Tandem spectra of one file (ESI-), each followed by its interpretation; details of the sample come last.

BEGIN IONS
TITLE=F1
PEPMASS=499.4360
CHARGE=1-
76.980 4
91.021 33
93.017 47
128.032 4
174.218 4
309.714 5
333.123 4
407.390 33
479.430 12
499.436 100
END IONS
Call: Best ion formula, uncertain: C30H59O5-. Another ion of the same compound would help confirm this. Retention 22.9 min. CE 30.

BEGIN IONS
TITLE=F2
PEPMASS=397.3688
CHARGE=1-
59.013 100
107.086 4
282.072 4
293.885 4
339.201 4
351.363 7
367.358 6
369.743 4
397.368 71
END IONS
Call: Composition C25H49O3-; not identified further. Retention 22.8 min. CE 30.

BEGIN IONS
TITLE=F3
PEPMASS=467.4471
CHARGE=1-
59.013 77
87.044 16 C4H7O2-
217.979 3
233.115 3
260.811 3
270.068 3
277.131 3
285.968 3
359.890 3
360.402 3
395.388 5 C26H51O2-
409.732 3
421.442 8
423.420 46 C28H55O2-
437.436 32 C29H57O2-
467.446 100 precursor
END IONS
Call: Composition C30H59O3-; not identified further. Retention 22.9 min. CE 30.

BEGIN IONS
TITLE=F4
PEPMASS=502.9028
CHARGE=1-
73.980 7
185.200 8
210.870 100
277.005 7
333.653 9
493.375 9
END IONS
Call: Likely inorganic or metal-containing ion. Retention 23.0 min. CE 30.

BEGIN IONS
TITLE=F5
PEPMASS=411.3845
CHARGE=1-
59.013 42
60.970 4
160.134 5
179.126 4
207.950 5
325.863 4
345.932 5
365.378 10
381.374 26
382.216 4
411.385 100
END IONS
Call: Mass differences fit CH2O2 to 365.378. Retention 23.0 min. CE 30.

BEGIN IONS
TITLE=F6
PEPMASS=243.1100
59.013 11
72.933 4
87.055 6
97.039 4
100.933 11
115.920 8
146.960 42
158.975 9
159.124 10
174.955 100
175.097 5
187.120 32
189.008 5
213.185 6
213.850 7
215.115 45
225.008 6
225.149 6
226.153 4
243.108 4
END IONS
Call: Best ion formula, uncertain: C9H15N4O4-. Another ion of the same compound would help confirm this. Some main peaks are unassigned, so the spectrum may be mixed. The spectrum may be mixed. Retention 23.0 min. CE 30.

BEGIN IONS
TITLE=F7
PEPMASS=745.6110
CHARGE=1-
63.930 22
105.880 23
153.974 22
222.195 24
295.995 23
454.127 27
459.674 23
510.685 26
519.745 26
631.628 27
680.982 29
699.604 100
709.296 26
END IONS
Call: Candidate ion formulas, none certain: C45H81N2O6- (22% of fragment height). Mass differences fit CH2O2 to 699.604. Retention 22.9 min. CE 30.

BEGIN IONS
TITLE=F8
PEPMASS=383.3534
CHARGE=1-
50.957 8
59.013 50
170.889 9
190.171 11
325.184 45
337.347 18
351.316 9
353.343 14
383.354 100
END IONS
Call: Composition C24H47O3-; not identified further. Retention 22.9 min. CE 30.

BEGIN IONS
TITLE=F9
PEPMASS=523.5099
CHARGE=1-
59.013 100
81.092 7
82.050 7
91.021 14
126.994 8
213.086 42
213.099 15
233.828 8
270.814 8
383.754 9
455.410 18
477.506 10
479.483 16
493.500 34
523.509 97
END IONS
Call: Best ion formula, uncertain: C34H67O3-. Retention 23.0 min. CE 30.

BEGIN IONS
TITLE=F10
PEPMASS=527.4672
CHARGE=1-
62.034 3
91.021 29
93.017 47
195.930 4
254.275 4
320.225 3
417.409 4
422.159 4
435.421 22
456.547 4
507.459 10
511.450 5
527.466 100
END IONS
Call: Best ion formula, uncertain: C32H63O5-. Another ion of the same compound would help confirm this. Retention 22.9 min. CE 30.

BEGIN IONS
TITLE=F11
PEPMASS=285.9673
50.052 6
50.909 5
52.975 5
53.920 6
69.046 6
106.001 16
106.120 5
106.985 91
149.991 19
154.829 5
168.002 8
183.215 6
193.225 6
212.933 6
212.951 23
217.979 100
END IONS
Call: Likely inorganic or metal-containing ion. Retention 23.0 min. CE 30.

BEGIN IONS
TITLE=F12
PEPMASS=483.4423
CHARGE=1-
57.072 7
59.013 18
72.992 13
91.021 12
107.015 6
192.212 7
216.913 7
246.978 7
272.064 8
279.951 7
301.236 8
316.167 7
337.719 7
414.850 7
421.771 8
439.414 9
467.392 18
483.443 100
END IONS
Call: Best ion formula, uncertain: C30H59O4-. The spectrum may be mixed. Retention 22.9 min. CE 30.

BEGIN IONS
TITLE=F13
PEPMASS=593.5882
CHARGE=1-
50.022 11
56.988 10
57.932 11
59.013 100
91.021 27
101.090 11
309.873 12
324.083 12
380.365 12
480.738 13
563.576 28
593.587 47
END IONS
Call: Best ion formula, uncertain: C39H77O3-. Retention 23.0 min. CE 30.

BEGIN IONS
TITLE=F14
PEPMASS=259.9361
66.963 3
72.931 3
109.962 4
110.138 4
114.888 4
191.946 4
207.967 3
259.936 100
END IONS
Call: Likely inorganic or metal-containing ion. Retention 22.8 min. CE 30.

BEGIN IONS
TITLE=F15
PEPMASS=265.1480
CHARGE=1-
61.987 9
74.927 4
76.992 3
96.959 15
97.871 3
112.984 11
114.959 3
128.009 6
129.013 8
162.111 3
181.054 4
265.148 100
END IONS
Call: Composition C12H25O4S-; not identified further. The spectrum may be mixed. Retention 23.0 min. CE 30.

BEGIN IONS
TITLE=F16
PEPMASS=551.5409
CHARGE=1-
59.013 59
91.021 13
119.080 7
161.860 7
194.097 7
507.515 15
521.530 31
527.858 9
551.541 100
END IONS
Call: Composition C36H71O3-; not identified further. Retention 22.9 min. CE 30.

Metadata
Mass spectrometer: Thermo Q Exactive HF-X Orbitrap
Study design: Lipidomics of plasma lipoprotein fractions separated by size exclusion chromatography from transgenic mice carrying human PNPLA3 I148M or wild-type PNPLA3. The aim is to compare triglyceride abundance across VLDL fractions to assess VLDL secretion differences.
This injection: run type: pooled QC; method: reversed phase C30, polarity switching; material: Blood (plasma); chromatography: Reversed phase; Thermo Accucore C30 (150 x 2.1 mm, 2.6 µm); sec fraction: QC Pool
Title: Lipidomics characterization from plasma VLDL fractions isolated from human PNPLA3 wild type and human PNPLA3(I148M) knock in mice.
